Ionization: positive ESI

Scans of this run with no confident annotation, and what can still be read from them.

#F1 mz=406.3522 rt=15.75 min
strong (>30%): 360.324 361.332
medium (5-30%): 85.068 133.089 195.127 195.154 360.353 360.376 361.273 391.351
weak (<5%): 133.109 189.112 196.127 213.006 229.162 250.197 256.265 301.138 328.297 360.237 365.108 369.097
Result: Ranked ion formulas (unconfirmed): C22H48NO5+ (score 0.09, explains 52%).

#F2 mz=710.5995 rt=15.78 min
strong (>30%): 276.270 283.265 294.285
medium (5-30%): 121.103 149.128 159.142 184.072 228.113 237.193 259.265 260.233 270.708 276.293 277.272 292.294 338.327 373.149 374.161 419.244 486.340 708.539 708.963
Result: Best ion formula, uncertain: C42H80NO7+. Estimated probability 0.58.
Peak formulas, by exact mass: 486.340 = C26H48NO7+; 283.265 = C18H35O2+; 276.270 = C19H34N+; 259.265 = C16H35O2+; 121.103 = C9H13+

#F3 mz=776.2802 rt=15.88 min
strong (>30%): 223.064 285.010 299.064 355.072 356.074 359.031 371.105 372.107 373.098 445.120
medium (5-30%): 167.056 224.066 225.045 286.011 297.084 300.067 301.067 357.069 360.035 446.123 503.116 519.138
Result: Reads as siloxane background ion. Estimated probability 0.95.
